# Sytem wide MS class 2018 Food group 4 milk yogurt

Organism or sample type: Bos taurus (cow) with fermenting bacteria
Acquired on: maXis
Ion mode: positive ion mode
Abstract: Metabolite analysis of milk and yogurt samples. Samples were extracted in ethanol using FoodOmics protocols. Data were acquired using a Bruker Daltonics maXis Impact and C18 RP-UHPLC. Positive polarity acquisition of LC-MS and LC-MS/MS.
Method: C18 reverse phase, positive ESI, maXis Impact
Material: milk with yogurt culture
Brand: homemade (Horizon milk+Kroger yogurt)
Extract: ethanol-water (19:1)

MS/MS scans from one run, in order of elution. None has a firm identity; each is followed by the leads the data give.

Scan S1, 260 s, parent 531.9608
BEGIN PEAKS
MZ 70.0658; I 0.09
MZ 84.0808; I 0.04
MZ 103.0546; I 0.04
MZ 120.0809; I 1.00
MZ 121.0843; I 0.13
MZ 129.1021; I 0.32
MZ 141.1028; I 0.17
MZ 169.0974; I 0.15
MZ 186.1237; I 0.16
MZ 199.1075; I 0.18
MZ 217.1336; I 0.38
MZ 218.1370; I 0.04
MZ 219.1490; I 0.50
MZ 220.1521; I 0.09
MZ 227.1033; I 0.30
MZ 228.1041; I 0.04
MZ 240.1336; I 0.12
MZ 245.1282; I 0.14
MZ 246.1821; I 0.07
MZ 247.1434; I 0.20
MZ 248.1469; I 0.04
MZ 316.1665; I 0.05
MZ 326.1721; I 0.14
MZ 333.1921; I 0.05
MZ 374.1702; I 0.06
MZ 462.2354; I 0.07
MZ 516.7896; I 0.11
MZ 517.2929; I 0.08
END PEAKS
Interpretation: Low-mass fragments fit 169.0974 C8H13N2O2+, 141.1028 C7H13N2O+, 120.0809 C8H10N+, 70.0658 C4H8N+.

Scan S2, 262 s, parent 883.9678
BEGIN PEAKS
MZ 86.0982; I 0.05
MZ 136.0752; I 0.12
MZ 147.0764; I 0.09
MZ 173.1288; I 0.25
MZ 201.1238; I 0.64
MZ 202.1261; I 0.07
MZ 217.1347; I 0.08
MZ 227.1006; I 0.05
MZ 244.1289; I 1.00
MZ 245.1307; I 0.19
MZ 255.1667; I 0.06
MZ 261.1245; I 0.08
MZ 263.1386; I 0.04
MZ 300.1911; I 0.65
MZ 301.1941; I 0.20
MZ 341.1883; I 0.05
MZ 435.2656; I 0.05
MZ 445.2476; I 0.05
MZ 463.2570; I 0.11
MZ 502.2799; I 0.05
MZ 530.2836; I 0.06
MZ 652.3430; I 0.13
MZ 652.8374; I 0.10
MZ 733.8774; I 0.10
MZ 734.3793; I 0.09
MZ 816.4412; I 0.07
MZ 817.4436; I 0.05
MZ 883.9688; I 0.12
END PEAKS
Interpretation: Low-mass fragments fit 173.1288 C8H17N2O2+, 147.0764 C5H11N2O3+.

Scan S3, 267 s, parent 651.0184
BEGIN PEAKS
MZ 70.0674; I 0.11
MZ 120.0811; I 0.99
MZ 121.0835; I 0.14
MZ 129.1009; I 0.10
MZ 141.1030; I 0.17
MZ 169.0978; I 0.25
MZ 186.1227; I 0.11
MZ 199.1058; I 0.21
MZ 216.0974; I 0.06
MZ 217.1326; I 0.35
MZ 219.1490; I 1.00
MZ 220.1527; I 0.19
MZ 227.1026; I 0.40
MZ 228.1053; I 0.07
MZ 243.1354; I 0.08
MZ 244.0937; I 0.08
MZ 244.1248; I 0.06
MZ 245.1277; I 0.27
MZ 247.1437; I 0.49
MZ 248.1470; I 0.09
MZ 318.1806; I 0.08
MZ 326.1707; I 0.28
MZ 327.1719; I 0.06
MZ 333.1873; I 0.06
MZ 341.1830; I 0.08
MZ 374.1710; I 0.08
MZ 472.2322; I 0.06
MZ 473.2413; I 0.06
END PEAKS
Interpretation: Low-mass fragments fit 141.1030 C7H13N2O+, 120.0811 C8H10N+.

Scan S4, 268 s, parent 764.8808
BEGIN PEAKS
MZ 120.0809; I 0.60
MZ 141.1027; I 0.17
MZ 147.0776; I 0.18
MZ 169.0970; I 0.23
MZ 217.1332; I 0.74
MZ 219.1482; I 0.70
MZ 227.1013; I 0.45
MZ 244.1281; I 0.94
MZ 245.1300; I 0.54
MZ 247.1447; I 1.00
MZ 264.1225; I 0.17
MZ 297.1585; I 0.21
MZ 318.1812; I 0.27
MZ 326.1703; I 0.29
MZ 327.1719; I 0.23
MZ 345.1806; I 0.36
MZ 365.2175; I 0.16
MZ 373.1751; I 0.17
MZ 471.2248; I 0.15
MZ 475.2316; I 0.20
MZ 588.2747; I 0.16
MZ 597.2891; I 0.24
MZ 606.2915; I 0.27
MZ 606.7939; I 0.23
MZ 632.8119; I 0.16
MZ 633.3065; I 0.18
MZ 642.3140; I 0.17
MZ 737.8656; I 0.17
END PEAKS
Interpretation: Low-mass fragments fit 141.1027 C7H13N2O+, 120.0809 C8H10N+.

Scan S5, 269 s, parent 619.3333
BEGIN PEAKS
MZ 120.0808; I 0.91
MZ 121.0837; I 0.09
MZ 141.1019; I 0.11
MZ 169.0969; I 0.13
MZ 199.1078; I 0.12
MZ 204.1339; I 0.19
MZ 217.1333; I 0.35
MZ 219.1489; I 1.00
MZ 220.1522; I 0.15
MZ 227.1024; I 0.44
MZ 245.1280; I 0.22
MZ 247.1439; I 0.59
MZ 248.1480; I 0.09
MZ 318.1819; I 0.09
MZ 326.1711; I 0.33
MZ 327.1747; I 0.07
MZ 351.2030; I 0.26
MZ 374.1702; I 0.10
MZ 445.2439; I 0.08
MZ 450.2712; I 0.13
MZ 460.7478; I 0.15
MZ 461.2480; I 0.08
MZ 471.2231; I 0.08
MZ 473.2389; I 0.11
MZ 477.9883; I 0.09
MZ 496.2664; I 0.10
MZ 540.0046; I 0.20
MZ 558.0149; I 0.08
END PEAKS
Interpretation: Low-mass fragments fit 120.0808 C8H10N+.

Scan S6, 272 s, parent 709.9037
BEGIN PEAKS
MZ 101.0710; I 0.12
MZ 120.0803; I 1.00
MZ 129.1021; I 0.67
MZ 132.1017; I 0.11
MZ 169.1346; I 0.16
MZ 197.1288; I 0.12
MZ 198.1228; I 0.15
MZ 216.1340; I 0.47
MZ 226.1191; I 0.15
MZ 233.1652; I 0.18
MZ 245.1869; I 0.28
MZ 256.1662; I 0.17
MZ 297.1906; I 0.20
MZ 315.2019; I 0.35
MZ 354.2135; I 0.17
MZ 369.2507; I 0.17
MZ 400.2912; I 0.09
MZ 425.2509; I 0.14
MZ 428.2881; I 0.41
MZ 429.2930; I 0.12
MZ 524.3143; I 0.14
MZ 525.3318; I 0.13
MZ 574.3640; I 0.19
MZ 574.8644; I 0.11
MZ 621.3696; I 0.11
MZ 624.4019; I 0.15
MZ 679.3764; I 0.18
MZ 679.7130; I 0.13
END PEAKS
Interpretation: Low-mass fragments fit 169.1346 C9H17N2O+, 120.0803 C8H10N+, 101.0710 C4H9N2O+.

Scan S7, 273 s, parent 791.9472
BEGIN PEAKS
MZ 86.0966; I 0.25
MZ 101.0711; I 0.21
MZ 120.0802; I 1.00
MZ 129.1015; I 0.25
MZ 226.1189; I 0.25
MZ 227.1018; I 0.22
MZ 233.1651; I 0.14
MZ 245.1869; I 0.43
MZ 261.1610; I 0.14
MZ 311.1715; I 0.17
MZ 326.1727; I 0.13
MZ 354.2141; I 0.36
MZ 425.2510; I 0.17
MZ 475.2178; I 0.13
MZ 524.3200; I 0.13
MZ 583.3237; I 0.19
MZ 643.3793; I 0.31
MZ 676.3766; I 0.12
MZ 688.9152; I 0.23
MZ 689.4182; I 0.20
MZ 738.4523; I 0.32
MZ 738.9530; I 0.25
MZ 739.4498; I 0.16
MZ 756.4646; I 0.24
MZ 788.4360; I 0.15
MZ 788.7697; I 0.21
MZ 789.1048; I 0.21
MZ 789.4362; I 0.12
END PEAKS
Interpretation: Low-mass fragments fit 120.0802 C8H10N+, 101.0711 C4H9N2O+, 86.0966 C5H12N+.

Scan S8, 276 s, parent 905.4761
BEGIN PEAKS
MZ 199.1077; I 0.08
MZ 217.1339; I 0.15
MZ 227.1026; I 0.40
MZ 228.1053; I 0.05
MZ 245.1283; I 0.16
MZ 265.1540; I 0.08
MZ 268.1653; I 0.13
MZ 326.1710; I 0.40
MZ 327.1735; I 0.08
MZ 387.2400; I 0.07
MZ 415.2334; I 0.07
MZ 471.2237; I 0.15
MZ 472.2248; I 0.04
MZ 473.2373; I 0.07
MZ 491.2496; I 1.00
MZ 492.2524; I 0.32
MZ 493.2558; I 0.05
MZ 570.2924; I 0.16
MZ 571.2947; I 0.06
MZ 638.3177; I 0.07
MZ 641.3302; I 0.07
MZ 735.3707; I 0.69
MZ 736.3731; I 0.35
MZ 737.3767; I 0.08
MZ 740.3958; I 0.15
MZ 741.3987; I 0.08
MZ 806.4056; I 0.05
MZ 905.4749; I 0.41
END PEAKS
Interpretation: [M+H]+ of C46H64N8O11; probably CC(NC(=O)C(N)C(C)C)C(=O)N1CCCC1C(=O)NC(Cc1ccccc1)C(=O)N1CCCC1C(=O)NC(CCC(=O)O)C(=O)NC(C(=O)NC(Cc1ccccc1)C(=O)O)C(C)C or a near isomer. Likely class: Carboxylic acids and derivatives. (p = 0.78).
Ranked candidates for C46H64N8O11 [M+H]+: CC(NC(=O)C(N)C(C)C)C(=O)N1CCCC1C(=O)NC(Cc1ccccc1)C(=O)N1CCCC1C(=O)NC(CCC(=O)O)C(=O)NC(C(=O)NC(Cc1ccccc1)C(=O)O)C(C)C, p=0.78; none of these, p=0.22
Peak assignments: 199.1077 C9H15N2O3+; 217.1339 C13H17N2O+; 227.1026 C10H15N2O4+; 245.1283 C14H17N2O2+; 268.1653 C13H22N3O3+; 326.1710 C15H24N3O5+; 806.4056 C41H56N7O10+; 905.4749 C46H65N8O11+ precursor

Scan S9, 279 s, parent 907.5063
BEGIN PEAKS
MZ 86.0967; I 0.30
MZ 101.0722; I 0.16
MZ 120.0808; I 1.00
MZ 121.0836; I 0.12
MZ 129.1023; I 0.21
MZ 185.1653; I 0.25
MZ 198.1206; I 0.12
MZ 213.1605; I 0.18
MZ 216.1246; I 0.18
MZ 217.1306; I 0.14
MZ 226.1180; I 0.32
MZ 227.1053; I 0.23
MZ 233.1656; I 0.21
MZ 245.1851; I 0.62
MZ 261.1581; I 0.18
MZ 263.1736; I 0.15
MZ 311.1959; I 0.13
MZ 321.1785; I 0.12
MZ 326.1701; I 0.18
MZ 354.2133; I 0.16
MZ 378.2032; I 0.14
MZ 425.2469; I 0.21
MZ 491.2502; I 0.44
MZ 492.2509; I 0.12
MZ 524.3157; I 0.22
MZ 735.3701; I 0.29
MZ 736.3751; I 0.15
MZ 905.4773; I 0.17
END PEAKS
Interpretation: Low-mass fragments fit 129.1023 C6H13N2O+, 120.0808 C8H10N+, 86.0967 C5H12N+.

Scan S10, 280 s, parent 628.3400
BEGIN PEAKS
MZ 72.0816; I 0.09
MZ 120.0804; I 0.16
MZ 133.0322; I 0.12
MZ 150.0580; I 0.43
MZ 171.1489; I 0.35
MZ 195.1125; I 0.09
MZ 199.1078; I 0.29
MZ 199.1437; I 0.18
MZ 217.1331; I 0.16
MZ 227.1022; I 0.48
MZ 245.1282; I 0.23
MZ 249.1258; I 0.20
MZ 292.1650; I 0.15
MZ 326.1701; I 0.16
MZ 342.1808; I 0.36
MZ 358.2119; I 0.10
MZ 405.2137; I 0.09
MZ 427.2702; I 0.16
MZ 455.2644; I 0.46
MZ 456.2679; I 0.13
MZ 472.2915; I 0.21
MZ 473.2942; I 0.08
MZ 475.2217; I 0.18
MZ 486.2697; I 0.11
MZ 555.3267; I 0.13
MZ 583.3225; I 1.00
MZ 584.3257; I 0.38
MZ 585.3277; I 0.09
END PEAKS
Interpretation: Low-mass fragments fit 120.0804 C8H10N+, 72.0816 C4H10N+.

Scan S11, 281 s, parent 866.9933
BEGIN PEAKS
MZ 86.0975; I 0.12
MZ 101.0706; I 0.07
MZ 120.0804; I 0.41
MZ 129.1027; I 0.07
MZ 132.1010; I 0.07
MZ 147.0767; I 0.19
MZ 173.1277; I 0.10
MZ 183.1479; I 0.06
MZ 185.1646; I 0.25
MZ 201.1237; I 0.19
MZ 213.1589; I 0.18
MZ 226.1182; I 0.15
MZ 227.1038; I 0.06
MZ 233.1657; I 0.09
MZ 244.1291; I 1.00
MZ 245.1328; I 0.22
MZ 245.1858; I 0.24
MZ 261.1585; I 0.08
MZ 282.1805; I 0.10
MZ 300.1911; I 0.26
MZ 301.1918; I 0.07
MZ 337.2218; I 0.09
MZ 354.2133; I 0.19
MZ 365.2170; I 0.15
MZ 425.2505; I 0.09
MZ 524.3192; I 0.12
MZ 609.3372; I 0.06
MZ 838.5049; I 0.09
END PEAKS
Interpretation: Low-mass fragments fit 147.0767 C5H11N2O3+, 129.1027 C6H13N2O+, 120.0804 C8H10N+, 101.0706 C4H9N2O+.

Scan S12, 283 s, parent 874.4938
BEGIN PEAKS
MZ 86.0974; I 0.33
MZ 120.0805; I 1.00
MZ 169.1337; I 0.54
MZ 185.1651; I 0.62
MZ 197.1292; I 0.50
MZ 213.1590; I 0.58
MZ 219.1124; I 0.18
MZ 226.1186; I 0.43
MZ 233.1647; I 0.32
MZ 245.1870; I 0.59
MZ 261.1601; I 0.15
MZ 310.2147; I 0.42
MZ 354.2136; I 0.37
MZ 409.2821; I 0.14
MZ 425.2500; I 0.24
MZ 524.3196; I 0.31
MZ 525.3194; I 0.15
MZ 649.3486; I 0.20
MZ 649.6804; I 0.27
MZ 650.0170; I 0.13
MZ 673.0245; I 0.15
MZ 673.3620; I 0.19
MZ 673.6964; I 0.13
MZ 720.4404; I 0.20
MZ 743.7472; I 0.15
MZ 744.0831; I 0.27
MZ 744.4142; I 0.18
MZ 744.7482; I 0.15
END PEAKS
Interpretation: Low-mass fragments fit 169.1337 C9H17N2O+, 120.0805 C8H10N+.

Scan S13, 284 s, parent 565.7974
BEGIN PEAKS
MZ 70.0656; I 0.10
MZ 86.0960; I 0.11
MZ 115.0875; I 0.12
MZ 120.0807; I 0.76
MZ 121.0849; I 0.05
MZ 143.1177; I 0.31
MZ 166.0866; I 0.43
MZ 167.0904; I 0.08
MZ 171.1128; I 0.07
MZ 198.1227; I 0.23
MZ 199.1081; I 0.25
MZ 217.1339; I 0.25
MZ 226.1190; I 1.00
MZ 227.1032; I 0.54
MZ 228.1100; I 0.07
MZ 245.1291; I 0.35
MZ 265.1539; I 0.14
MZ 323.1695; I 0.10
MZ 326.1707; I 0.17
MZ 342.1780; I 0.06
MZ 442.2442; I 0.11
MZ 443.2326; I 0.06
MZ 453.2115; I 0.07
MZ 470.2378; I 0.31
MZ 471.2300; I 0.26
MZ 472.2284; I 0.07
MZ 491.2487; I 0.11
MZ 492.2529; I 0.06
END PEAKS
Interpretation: Low-mass fragments fit 120.0807 C8H10N+, 115.0875 C5H11N2O+, 86.0960 C5H12N+, 70.0656 C4H8N+.

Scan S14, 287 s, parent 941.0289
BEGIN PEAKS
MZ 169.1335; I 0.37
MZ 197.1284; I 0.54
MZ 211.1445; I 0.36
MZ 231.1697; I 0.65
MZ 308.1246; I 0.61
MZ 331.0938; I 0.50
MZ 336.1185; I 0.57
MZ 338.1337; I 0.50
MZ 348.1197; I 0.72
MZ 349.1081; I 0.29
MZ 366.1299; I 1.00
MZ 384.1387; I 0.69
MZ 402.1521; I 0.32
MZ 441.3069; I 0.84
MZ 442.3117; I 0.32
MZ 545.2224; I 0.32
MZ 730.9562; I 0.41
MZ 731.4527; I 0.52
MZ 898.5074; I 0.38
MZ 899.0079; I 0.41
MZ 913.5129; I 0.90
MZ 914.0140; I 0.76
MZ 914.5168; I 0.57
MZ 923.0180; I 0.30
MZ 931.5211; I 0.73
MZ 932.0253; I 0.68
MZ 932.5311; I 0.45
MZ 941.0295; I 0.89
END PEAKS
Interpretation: Neutral losses: H2O to 923.0180.

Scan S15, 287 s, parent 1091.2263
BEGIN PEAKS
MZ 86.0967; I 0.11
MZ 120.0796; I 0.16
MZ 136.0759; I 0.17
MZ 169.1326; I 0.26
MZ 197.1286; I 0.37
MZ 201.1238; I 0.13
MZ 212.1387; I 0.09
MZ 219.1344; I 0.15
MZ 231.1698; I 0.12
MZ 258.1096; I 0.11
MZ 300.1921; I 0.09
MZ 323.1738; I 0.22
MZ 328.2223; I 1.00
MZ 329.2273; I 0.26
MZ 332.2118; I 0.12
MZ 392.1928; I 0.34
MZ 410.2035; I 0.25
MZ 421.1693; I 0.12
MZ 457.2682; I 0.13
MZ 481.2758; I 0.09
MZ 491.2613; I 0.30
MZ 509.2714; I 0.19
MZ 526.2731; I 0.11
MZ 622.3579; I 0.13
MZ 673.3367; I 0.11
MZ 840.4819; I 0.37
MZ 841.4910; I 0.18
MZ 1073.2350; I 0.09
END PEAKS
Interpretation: Low-mass fragments fit 136.0759 C8H10NO+, 86.0967 C5H12N+.

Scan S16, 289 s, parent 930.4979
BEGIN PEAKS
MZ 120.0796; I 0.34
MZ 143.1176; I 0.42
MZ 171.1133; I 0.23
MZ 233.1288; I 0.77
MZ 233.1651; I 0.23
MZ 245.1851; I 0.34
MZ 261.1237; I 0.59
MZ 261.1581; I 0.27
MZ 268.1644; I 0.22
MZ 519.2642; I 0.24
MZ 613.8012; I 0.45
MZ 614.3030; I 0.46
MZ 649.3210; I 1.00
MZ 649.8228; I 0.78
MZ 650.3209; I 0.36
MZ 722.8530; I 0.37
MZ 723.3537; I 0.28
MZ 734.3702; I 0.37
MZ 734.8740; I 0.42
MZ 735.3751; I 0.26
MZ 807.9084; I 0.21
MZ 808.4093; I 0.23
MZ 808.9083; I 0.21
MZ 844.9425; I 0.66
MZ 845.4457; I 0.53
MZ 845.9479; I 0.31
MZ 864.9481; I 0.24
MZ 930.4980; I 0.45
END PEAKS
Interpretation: Low-mass fragments fit 171.1133 C8H15N2O2+.

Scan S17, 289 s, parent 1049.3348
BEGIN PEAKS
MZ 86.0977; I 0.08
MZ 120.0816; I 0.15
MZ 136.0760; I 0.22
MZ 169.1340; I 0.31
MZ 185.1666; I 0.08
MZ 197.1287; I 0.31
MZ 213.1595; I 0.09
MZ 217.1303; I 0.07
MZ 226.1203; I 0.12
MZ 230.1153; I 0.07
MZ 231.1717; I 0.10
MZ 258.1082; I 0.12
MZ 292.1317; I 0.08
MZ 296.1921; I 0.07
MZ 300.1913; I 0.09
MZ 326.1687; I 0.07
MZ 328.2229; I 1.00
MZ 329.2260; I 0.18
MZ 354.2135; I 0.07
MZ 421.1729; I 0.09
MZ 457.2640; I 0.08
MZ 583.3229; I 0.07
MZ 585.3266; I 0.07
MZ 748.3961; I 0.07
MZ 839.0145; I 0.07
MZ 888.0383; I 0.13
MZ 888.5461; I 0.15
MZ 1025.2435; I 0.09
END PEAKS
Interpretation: Low-mass fragments fit 169.1340 C9H17N2O+, 136.0760 C8H10NO+, 120.0816 C8H10N+.

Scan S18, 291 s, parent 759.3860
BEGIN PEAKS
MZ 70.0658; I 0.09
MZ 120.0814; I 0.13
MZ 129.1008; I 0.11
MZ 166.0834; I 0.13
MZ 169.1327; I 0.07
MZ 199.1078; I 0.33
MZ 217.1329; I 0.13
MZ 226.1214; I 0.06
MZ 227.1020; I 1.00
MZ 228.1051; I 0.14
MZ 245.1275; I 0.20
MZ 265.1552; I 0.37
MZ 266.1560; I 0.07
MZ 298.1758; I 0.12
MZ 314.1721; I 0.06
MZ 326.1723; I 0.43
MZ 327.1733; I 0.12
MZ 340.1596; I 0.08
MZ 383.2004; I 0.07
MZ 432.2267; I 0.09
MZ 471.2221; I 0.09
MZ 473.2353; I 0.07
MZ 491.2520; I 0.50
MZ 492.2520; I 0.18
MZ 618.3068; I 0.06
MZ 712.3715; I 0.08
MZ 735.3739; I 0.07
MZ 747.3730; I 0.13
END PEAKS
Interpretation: Low-mass fragments fit 120.0814 C8H10N+, 70.0658 C4H8N+.

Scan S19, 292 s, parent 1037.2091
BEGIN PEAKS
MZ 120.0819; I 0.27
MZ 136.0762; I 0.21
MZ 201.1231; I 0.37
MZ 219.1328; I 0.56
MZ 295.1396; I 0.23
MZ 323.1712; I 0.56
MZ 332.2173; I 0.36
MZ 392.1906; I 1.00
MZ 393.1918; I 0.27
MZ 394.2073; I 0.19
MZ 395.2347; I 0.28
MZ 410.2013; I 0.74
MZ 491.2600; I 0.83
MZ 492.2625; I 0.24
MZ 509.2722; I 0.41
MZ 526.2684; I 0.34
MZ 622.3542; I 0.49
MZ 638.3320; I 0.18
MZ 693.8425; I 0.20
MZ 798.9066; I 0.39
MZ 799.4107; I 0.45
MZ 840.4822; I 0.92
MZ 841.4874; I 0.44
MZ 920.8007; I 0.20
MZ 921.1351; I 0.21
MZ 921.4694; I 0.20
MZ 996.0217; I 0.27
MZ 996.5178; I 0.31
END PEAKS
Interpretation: Low-mass fragments fit 136.0762 C8H10NO+.
